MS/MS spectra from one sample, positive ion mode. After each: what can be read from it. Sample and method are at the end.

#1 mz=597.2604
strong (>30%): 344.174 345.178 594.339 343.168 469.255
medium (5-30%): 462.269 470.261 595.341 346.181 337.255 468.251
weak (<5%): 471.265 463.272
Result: Tentative composition C27H46KN2O8S+. Elutes at 262 s.
Peak assignments: 470.261 = C24H40NO6S+ (loss of C3H6KNO2); 345.178 = C18H30KN2S+
Ranked candidates for C27H46N2O8S [M+K]+: CC(CCC(=O)NCCS(=O)(=O)O)C1CCC2C3C(O)CC4CC(OC(N)=O)CCC4(C)C3CC(O)C12C (in silico) (0.17); not listed (0.83)

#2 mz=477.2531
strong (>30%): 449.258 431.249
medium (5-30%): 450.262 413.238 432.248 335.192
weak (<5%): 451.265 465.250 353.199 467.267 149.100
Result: Precursor loses CH2O2 to 431.249, CH2O2 + H2O to 413.238. Elutes at 335 s.

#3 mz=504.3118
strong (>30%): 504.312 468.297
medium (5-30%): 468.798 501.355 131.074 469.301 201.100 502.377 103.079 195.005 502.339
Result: Tentative composition C25H47NO7P+. Possibly formed in the source. Elutes at 395 s.

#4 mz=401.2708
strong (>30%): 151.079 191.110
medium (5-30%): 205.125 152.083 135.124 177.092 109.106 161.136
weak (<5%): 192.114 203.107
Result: Tentative composition C25H37O4+. Much of the strong signal is not assigned to this ion. Elutes at 430 s.

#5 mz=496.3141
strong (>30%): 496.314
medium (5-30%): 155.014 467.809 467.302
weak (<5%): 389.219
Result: Tentative composition C24H48O8P+. What was isolated is the M+1 isotope of that ion. Elutes at 432 s.

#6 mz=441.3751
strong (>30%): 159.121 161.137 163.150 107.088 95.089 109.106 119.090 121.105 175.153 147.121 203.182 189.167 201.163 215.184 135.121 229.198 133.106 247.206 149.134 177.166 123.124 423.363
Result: Composition C30H49O2+; not identified further. This scan alone may not settle the call. Much of the strong signal is not assigned to this ion. Elutes at 454 s.

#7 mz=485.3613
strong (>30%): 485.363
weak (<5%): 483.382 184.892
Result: Composition C29H50NaO4+; not identified further. Another ion of the same compound would help confirm this. Elutes at 499 s.

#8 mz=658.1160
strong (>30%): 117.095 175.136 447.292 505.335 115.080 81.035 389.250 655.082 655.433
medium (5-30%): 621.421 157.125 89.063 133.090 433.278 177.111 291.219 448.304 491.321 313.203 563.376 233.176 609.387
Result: Not annotated. Elutes at 537 s.

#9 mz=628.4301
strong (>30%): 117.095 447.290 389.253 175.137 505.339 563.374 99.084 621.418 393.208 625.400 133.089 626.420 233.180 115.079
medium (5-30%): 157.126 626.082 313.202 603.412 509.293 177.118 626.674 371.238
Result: Reads as siloxane background ion. This scan alone may not settle the call. Elutes at 540 s.

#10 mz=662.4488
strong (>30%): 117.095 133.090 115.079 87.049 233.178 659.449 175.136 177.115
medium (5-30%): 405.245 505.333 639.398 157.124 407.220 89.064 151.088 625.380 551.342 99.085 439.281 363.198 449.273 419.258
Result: Tentative composition C34H64NO11+. This spectrum alone may not be enough to confirm it. Elutes at 547 s.

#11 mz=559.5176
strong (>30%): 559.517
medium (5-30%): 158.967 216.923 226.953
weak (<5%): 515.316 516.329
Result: Reads as inorganic or metal-containing ion. Elutes at 696 s.

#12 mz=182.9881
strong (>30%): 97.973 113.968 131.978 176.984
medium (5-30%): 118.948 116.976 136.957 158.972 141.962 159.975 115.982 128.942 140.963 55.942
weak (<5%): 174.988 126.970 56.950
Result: Reads as inorganic or metal-containing ion. Elutes at 750 s.

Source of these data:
MS platform: impact
Run type: pooled QC
Method: LC-MS C18 positive ESI, maXis Impact
